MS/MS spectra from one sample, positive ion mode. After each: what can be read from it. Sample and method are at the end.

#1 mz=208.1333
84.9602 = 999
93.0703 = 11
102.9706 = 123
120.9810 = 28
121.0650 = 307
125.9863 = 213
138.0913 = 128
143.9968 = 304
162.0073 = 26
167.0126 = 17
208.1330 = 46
The ion is C12H18NO2+. Some main peaks are unassigned, so the spectrum may be mixed. Retention time: 4.5 min.

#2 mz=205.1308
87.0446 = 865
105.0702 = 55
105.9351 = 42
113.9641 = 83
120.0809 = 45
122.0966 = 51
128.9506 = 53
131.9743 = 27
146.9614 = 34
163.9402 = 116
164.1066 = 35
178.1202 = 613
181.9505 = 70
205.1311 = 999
Likely inorganic or metal-containing ion. This scan alone may not settle the call. (p = 0.77). Retention time: 4.5 min.

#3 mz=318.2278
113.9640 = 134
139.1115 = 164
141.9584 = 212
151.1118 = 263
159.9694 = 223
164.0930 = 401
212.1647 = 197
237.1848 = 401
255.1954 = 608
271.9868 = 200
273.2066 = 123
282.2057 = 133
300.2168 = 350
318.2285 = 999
Ion formula probably C16H32NO5+. (p = 0.53). Retention time: 4.5 min.
Peak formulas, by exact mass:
- m/z 318.2285 C16H32NO5+ precursor
- m/z 300.2168 C16H30NO4+ (loss of H2O)
- m/z 282.2057 C16H28NO3+ (loss of 2 H2O)
- m/z 273.2066 C15H29O4+ (loss of CH3NO)
- m/z 255.1954 C15H27O3+ (loss of CH5NO2)
- m/z 237.1848 C15H25O2+ (loss of CH7NO3)
- m/z 212.1647 C12H22NO2+ (loss of C4H10O3)
- m/z 151.1118 C10H15O+ (loss of C6H17NO4)
- m/z 139.1115 C9H15O+ (loss of C7H17NO4)

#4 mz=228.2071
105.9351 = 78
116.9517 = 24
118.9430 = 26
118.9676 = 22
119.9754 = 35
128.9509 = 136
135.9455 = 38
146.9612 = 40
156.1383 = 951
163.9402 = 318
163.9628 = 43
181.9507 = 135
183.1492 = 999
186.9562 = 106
Likely inorganic or metal-containing ion. This scan alone may not settle the call. (p = 0.78). Retention time: 4.5 min.

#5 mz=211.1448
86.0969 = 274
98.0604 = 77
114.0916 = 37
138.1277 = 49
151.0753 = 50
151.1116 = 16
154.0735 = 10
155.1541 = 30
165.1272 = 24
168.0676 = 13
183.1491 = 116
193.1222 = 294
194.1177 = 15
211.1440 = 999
The ion is C11H19N2O2+. Likely class: Carboxylic acids and derivatives. (p = 0.92). Retention time: 4.6 min.
Peak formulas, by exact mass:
- m/z 211.1440 C11H19N2O2+ precursor
- m/z 194.1177 C11H16NO2+ (loss of NH3)
- m/z 183.1491 C10H19N2O+ (loss of CO)
- m/z 155.1541 C9H19N2+ (loss of C2O2)
- m/z 151.1116 C10H15O+ (loss of CH4N2O)
- m/z 151.0753 C9H11O2+ (loss of C2H8N2)
- m/z 138.1277 C9H16N+ (loss of C2H3NO2)
- m/z 114.0916 C6H12NO+ (loss of C5H7NO)
- m/z 98.0604 C5H8NO+ (loss of C6H11NO)
- m/z 86.0969 C5H12N+ (loss of C6H7NO2)

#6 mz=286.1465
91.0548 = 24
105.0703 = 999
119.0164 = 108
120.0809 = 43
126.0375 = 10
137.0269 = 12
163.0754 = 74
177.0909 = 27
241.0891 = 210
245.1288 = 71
Neutral losses: C2H7N to 241.0891. Formula candidates: C14H24NO3S+ 0.83. The first would be C14H23NO3S as [M+H]+. Assuming C14H24NO3S+: assigned ions: 241.0891 C12H17O3S+, 163.0754 C10H11O2+, 120.0809 C8H10N+, 119.0164 C4H7O2S+, 105.0703 C8H9+. Retention time: 4.6 min.

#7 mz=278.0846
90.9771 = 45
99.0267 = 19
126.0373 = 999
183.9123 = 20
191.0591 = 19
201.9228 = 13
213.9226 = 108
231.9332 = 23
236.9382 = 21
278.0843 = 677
C14H16NO3S+; most likely C14H15NO3S as [M+H]+. No structure assigned. (p = 0.89). Retention time: 4.6 min.
Peak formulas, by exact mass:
- m/z 278.0843 C14H16NO3S+ precursor
- m/z 126.0373 C6H8NS+ (loss of C8H8O3)
Structure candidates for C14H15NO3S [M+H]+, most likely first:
- Acaromyester A, Cc1ncsc1CCOC(=O)Cc1ccc(O)cc1 0.39
- Cc1ncsc1CCOc1ccc2c(c1)OCC2O 0.03
- something else 0.58

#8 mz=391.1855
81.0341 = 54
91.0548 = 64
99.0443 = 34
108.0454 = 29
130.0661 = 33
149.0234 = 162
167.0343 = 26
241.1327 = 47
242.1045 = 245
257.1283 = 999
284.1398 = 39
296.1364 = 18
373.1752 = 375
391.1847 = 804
C20H27N2O6+; most likely C20H26N2O6 as [M+H]+. No structure assigned. (p = 0.76). Retention time: 4.6 min.
Peak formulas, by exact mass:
- m/z 391.1847 C20H27N2O6+ precursor
- m/z 373.1752 C20H25N2O5+ (loss of H2O)
- m/z 257.1283 C15H17N2O2+ (loss of C5H10O4)
- m/z 242.1045 C14H14N2O2+•
- m/z 241.1327 C15H17N2O+ (loss of C5H10O5)
- m/z 149.0234 C8H5O3+
- m/z 91.0548 C7H7+
- m/z 81.0341 C5H5O+

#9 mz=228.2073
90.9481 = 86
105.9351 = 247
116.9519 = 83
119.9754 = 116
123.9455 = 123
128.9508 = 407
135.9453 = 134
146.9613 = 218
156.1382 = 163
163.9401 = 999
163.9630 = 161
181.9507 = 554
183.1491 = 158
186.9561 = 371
Likely inorganic or metal-containing ion. This scan alone may not settle the call. (p = 0.78). Retention time: 4.6 min.

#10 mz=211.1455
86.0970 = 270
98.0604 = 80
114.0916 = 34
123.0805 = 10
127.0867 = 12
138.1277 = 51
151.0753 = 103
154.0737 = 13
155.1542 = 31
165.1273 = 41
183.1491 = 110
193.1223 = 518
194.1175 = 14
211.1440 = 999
The ion is C11H19N2O2+. (p = 0.92). Retention time: 4.6 min.
Peak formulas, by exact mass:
- m/z 211.1440 C11H19N2O2+ precursor
- m/z 183.1491 C10H19N2O+ (loss of CO)
- m/z 155.1542 C9H19N2+ (loss of C2O2)
- m/z 151.0753 C9H11O2+ (loss of C2H8N2)
- m/z 138.1277 C9H16N+ (loss of C2H3NO2)
- m/z 114.0916 C6H12NO+ (loss of C5H7NO)
- m/z 98.0604 C5H8NO+ (loss of C6H11NO)
- m/z 86.0970 C5H12N+ (loss of C6H7NO2)

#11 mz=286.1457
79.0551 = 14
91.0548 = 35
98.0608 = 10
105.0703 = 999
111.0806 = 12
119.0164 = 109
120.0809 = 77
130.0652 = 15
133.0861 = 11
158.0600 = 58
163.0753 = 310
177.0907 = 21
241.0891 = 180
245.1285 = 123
By mass alone: 120.0809 C8H10N+, 105.0703 C8H9+. Formula candidates: C14H24NO3S+ 0.40. Retention time: 4.7 min.

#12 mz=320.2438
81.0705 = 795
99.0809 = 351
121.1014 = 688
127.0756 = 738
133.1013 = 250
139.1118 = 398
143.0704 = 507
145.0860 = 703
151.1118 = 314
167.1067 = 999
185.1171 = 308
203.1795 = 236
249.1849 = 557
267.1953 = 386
A weak lead: FA 16:1;O3, C16H30O5, [M+NH4]+. (p = 0.78). Retention time: 4.7 min.
Peak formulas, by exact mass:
- m/z 267.1953 C16H27O3+ (loss of 2 H2O + NH3)
- m/z 249.1849 C16H25O2+ (loss of H9NO3)
- m/z 203.1795 C15H23+ (loss of CH11NO5)
- m/z 167.1067 C10H15O2+ (loss of C6H19NO3)
- m/z 151.1118 C10H15O+ (loss of C6H19NO4)
- m/z 145.0860 C7H13O3+ (loss of C9H21NO2)
- m/z 143.0704 C7H11O3+ (loss of C9H23NO2)
- m/z 139.1118 C9H15O+ (loss of C7H19NO4)
- m/z 133.1013 C10H13+ (loss of C6H21NO5)
- m/z 127.0756 C7H11O2+ (loss of C9H23NO3)
- m/z 121.1014 C9H13+ (loss of C7H21NO5)
- m/z 99.0809 C6H11O+
- m/z 81.0705 C6H9+

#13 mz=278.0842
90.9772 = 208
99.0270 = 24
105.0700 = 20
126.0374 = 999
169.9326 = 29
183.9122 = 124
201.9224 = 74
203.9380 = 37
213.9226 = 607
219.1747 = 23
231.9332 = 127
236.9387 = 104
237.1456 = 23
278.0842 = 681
C14H16NO3S+; most likely C14H15NO3S as [M+H]+. No structure assigned. Retention time: 4.7 min.

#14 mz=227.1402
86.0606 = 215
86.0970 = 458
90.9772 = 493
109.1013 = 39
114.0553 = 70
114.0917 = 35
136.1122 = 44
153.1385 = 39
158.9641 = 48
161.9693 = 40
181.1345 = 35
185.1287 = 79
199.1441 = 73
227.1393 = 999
The ion is C11H19N2O3+. Likely class: Carboxylic acids and derivatives. (p = 0.98). Retention time: 4.7 min.
Peak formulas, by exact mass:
- m/z 227.1393 C11H19N2O3+ precursor
- m/z 199.1441 C10H19N2O2+ (loss of CO)
- m/z 185.1287 C9H17N2O2+ (loss of C2H2O)
- m/z 181.1345 C10H17N2O+ (loss of CH2O2)
- m/z 153.1385 C9H17N2+ (loss of C2H2O3)
- m/z 136.1122 C9H14N+ (loss of C2H5NO3)
- m/z 114.0917 C6H12NO+ (loss of C5H7NO2)
- m/z 114.0553 C5H8NO2+ (loss of C6H11NO)
- m/z 109.1013 C8H13+ (loss of C3H6N2O3)
- m/z 86.0970 C5H12N+ (loss of C6H7NO3)
- m/z 86.0606 C4H8NO+ (loss of C7H11NO2)

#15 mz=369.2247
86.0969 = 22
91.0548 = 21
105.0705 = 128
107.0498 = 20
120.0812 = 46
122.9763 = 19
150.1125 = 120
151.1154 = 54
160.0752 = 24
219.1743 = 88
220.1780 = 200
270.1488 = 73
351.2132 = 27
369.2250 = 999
Neutral losses: H2O to 351.2132. By mass alone: 150.1125 C6H16NO3+, 120.0812 C8H10N+, 107.0498 C7H7O+, 105.0705 C8H9+, 91.0548 C7H7+, 86.0969 C5H12N+. Possible markers: 120.0812 (phenylalanine immonium). Retention time: 4.7 min.

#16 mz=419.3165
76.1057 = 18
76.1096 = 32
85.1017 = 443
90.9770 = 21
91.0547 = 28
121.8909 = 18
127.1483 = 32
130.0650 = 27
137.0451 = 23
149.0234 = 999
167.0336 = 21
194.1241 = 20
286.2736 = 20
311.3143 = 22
[M+H]+ of C26H42O4; probably Diisononyl phthalate, CC(C)CCCCCCOC(=O)c1ccccc1C(=O)OCCCCCCC(C)C or a near isomer. Likely class: Benzene and substituted derivatives. (p = 0.84). Retention time: 4.8 min.
Peak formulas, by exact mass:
- m/z 149.0234 C8H5O3+
- m/z 85.1017 C6H13+
Structure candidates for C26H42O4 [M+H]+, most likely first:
- Diisononyl phthalate, CC(C)CCCCCCOC(=O)c1ccccc1C(=O)OCCCCCCC(C)C 0.31
- Bis(3,5,5-trimethylhexyl) phthalate, CC(CCOC(=O)c1ccccc1C(=O)OCCC(C)CC(C)(C)C)CC(C)(C)C 0.04
- something else 0.65

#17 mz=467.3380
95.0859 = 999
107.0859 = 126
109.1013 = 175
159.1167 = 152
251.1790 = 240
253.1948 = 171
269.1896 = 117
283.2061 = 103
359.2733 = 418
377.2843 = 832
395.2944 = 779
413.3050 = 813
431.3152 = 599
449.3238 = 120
C27H47O6+; most likely C27H46O6 as [M+H]+. No structure assigned. Likely class: Steroids and steroid derivatives. (p = 0.80). Retention time: 4.8 min.
Peak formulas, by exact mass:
- m/z 449.3238 C27H45O5+ (loss of H2O)
- m/z 431.3152 C27H43O4+ (loss of 2 H2O)
- m/z 413.3050 C27H41O3+ (loss of 3 H2O)
- m/z 395.2944 C27H39O2+ (loss of H8O4)
- m/z 377.2843 C27H37O+ (loss of H10O5)
- m/z 253.1948 C19H25+
- m/z 251.1790 C19H23+
- m/z 159.1167 C12H15+
- m/z 109.1013 C8H13+
- m/z 107.0859 C8H11+
- m/z 95.0859 C7H11+

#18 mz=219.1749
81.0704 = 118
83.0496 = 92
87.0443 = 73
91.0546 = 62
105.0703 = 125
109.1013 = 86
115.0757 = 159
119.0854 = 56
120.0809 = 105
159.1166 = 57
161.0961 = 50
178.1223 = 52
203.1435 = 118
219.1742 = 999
By mass alone: 159.1166 C12H15+, 119.0854 C9H11+, 109.1013 C8H13+, 105.0703 C8H9+, 91.0546 C7H7+, 83.0496 C5H7O+, 81.0704 C6H9+. Possible markers: 91.0546 (benzyl or tropylium). Retention time: 4.8 min.

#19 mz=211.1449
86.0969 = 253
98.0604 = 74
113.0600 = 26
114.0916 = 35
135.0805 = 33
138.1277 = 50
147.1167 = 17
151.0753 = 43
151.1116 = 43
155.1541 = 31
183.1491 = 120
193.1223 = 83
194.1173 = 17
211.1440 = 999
[M+H]+ of C11H18N2O2; a weak lead is Cyclo(proline-leucine), CC(C)CC1NC(=O)C2CCCN2C1=O or something close to it. (p = 0.61). Retention time: 4.8 min.
Peak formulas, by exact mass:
- m/z 211.1440 C11H19N2O2+ precursor
- m/z 194.1173 C11H16NO2+ (loss of NH3)
- m/z 183.1491 C10H19N2O+ (loss of CO)
- m/z 155.1541 C9H19N2+ (loss of C2O2)
- m/z 151.1116 C10H15O+ (loss of CH4N2O)
- m/z 151.0753 C9H11O2+ (loss of C2H8N2)
- m/z 138.1277 C9H16N+ (loss of C2H3NO2)
- m/z 135.0805 C9H11O+ (loss of C2H8N2O)
- m/z 114.0916 C6H12NO+ (loss of C5H7NO)
- m/z 113.0600 C6H9O2+ (loss of C5H10N2)
- m/z 98.0604 C5H8NO+ (loss of C6H11NO)
- m/z 86.0969 C5H12N+ (loss of C6H7NO2)
Structure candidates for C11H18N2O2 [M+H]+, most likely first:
- Cyclo(proline-leucine), CC(C)CC1NC(=O)C2CCCN2C1=O 0.22
- CCCCC1NC(=O)C2CCCN2C1=O 0.06
- something else 0.72

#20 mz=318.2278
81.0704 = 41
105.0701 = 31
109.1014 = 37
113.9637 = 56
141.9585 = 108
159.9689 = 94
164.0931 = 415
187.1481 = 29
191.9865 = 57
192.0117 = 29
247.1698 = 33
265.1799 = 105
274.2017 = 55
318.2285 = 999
By mass alone: 109.1014 C8H13+, 105.0701 C8H9+, 81.0704 C6H9+. Retention time: 4.8 min.

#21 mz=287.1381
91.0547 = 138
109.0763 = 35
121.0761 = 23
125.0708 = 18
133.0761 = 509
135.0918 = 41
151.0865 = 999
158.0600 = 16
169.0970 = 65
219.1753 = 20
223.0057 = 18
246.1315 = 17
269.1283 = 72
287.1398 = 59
Formula candidates: C16H19N2O3+ 0.79. The first would be C16H18N2O3 as [M+H]+. Assuming C16H19N2O3+: main product ions: 269.1283 C16H17N2O2+, 169.0970 C8H13N2O2+, 151.0865 C8H11N2O+, 135.0918 C8H11N2+, 133.0761 C8H9N2+, 91.0547 C7H7+. Retention time: 4.8 min.

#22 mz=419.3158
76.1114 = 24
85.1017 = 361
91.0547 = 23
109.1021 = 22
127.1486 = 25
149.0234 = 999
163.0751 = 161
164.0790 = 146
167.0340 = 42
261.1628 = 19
C26H43O4+; most likely C26H42O4 as [M+H]+. No structure assigned. Likely class: Benzene and substituted derivatives. (p = 0.97). Retention time: 4.9 min.
Peak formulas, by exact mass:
- m/z 167.0340 C8H7O4+
- m/z 163.0751 C10H11O2+
- m/z 149.0234 C8H5O3+
- m/z 85.1017 C6H13+
Structure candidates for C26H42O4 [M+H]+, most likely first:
- Diisononyl phthalate, CC(C)CCCCCCOC(=O)c1ccccc1C(=O)OCCCCCCC(C)C 0.30
- Bis(3,5,5-trimethylhexyl) phthalate, CC(CCOC(=O)c1ccccc1C(=O)OCCC(C)CC(C)(C)C)CC(C)(C)C 0.06
- Dinonyl phthalate, CCCCCCCCCOC(=O)c1ccccc1C(=O)OCCCCCCCCC 0.05
- something else 0.59

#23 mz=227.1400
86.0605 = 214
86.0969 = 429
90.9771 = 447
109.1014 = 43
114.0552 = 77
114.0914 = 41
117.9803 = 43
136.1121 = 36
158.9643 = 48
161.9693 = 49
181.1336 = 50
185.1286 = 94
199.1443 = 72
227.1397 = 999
The ion is C11H19N2O3+. (p = 0.98). Retention time: 5.0 min.
Peak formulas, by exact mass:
- m/z 227.1397 C11H19N2O3+ precursor
- m/z 199.1443 C10H19N2O2+ (loss of CO)
- m/z 185.1286 C9H17N2O2+ (loss of C2H2O)
- m/z 181.1336 C10H17N2O+ (loss of CH2O2)
- m/z 136.1121 C9H14N+ (loss of C2H5NO3)
- m/z 114.0914 C6H12NO+ (loss of C5H7NO2)
- m/z 114.0552 C5H8NO2+ (loss of C6H11NO)
- m/z 109.1014 C8H13+ (loss of C3H6N2O3)
- m/z 86.0969 C5H12N+ (loss of C6H7NO3)
- m/z 86.0605 C4H8NO+ (loss of C7H11NO2)

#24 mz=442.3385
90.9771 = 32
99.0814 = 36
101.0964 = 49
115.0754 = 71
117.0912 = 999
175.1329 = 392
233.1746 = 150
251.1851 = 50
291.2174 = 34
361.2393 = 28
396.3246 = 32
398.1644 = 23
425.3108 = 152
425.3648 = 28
Likely PPG (7), CC(O)COC(C)COC(C)COC(C)COC(C)COC(C)COC(C)CO (C21H44O8, [M+NH4]+). (p = 0.76). Retention time: 5.0 min.
Peak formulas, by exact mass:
- m/z 425.3108 C21H45O8+ (loss of NH3)
- m/z 251.1851 C12H27O5+ (loss of C9H21NO3)
- m/z 233.1746 C12H25O4+
- m/z 175.1329 C9H19O3+
- m/z 117.0912 C6H13O2+
- m/z 115.0754 C6H11O2+
- m/z 101.0964 C6H13O+
Structure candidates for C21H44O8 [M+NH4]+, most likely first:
- PPG (7), CC(O)COC(C)COC(C)COC(C)COC(C)COC(C)COC(C)CO 0.76
- CC(O)COCC(C)OCC(C)OCC(C)OCC(C)OCC(C)OCC(C)O 0.04
- something else 0.20

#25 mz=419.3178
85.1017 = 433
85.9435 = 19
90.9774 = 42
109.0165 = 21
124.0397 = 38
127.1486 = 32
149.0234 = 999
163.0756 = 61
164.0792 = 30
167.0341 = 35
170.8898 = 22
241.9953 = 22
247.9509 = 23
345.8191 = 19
C26H43O4+; most likely C26H42O4 as [M+H]+. No structure assigned. (p = 0.97). Retention time: 5.0 min.
Peak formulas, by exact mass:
- m/z 163.0756 C10H11O2+
- m/z 149.0234 C8H5O3+
- m/z 85.1017 C6H13+
Structure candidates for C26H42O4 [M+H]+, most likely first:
- Diisononyl phthalate, CC(C)CCCCCCOC(=O)c1ccccc1C(=O)OCCCCCCC(C)C 0.30
- Bis(3,5,5-trimethylhexyl) phthalate, CC(CCOC(=O)c1ccccc1C(=O)OCCC(C)CC(C)(C)C)CC(C)(C)C 0.06
- Dinonyl phthalate, CCCCCCCCCOC(=O)c1ccccc1C(=O)OCCCCCCCCC 0.05
- something else 0.59

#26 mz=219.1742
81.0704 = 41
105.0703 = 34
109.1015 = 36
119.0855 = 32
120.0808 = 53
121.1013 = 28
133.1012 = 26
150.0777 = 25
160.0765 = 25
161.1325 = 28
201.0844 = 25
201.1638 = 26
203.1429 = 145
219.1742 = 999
Neutral losses: H2O to 201.1638. By mass alone: 161.1325 C12H17+, 133.1012 C10H13+, 121.1013 C9H13+, 119.0855 C9H11+, 109.1015 C8H13+, 105.0703 C8H9+, 81.0704 C6H9+. Retention time: 5.0 min.

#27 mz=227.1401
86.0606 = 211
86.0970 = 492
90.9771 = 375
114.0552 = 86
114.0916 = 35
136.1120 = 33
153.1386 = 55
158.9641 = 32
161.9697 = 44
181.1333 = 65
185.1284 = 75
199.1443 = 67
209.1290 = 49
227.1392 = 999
[M+H]+ of C11H18N2O3; a weak lead is cyclo(L-Leu-L-4-Hyp), CC(C)CC1NC(=O)C2CC(O)CN2C1=O or something close to it. Likely class: Carboxylic acids and derivatives. (p = 0.55). Retention time: 5.1 min.
Peak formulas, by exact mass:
- m/z 227.1392 C11H19N2O3+ precursor
- m/z 209.1290 C11H17N2O2+ (loss of H2O)
- m/z 199.1443 C10H19N2O2+ (loss of CO)
- m/z 185.1284 C9H17N2O2+ (loss of C2H2O)
- m/z 181.1333 C10H17N2O+ (loss of CH2O2)
- m/z 153.1386 C9H17N2+ (loss of C2H2O3)
- m/z 136.1120 C9H14N+ (loss of C2H5NO3)
- m/z 114.0916 C6H12NO+ (loss of C5H7NO2)
- m/z 114.0552 C5H8NO2+ (loss of C6H11NO)
- m/z 86.0970 C5H12N+ (loss of C6H7NO3)
- m/z 86.0606 C4H8NO+ (loss of C7H11NO2)
Structure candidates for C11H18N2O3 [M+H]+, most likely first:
- cyclo(L-Leu-L-4-Hyp), CC(C)CC1NC(=O)C2CC(O)CN2C1=O 0.09
- CCC(C)C1NC(=O)C2CC(O)CN2C1=O 0.03
- something else 0.88

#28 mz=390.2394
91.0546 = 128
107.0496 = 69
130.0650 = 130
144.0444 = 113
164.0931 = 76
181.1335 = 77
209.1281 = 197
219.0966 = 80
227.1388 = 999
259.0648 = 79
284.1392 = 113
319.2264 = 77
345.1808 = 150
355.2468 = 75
Ion formula probably C21H32N3O4+. (p = 0.50). Retention time: 5.1 min.
Peak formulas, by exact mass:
- m/z 345.1808 C19H25N2O4+ (loss of C2H7N)
- m/z 319.2264 C20H31O3+ (loss of CHN3O)
- m/z 284.1392 C18H20O3+•
- m/z 227.1388 C11H19N2O3+ (loss of C10H13NO)
- m/z 209.1281 C11H17N2O2+ (loss of C10H15NO2)
- m/z 181.1335 C10H17N2O+
- m/z 144.0444 C9H6NO+
- m/z 130.0650 C9H8N+
- m/z 107.0496 C7H7O+
- m/z 91.0546 C7H7+

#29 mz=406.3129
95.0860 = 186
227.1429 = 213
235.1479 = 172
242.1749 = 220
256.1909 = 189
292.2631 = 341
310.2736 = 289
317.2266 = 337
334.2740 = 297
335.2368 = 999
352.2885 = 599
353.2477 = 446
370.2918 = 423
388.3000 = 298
Neutral losses: 2 H2O to 370.2918. By mass alone: 95.0860 C7H11+. Retention time: 5.1 min.

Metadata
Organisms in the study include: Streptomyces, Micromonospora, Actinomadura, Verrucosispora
Instrument: Q Exactive
Extract: ethyl acetate
Strain: PTE-030
Medium: medium A1
Time: 7 days
Method: Q Exactive, C18, positive mode
Material: bacterial culture crude extract
Dataset: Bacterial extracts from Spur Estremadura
